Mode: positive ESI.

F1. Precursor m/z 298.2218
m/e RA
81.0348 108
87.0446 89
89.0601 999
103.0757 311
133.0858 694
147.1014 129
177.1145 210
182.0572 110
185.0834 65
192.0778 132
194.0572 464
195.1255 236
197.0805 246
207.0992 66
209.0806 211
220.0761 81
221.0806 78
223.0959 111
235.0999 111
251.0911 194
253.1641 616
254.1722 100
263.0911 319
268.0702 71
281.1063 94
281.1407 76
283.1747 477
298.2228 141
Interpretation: Tentative composition C13H32NO6+. A better scan would help confirm this. Eluted at 1.8 min.

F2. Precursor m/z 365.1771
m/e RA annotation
86.0978 23
87.0453 20
139.0405 26
185.0807 39 C9H13O4+
324.2011 30
347.1671 977 C14H28NaO8+
348.1711 183
349.1784 24
365.1780 999 precursor
Interpretation: Tentative composition C14H30NaO9+. Another ion of the same compound would help confirm this. Eluted at 1.8 min.

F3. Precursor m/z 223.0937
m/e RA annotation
81.0704 71 C6H9+
85.0653 59 C5H9O+
87.0445 181 C4H7O2+
89.0602 389 C4H9O2+
93.0703 63 C7H9+
95.0495 98 C6H7O+
99.0443 131 C5H7O2+
103.0756 186 C5H11O2+
107.0857 65 C8H11+
109.0651 80 C7H9O+
111.0806 98 C7H11O+
119.0855 64 C9H11+
121.0652 61 C8H9O+
123.0805 87 C8H11O+
136.1120 333
137.0959 63 C9H13O+
137.1171 66
139.0769 70
147.1032 57
149.0233 155
149.0959 85 C10H13O+
163.0750 58 C10H11O2+
165.0906 98 C10H13O2+
201.0454 63
201.0633 65
207.1410 101
219.0745 63
223.0939 999 precursor
Interpretation: Tentative composition C10H16NaO4+. Eluted at 1.8 min.

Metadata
Listed for the study as a whole: Homo sapiens, environmental samples
MS platform: Orbitrap (Q-Exactive)
Study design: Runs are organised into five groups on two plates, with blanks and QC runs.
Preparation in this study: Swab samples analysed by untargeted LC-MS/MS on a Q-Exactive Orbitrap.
Run details: material: swab
Repository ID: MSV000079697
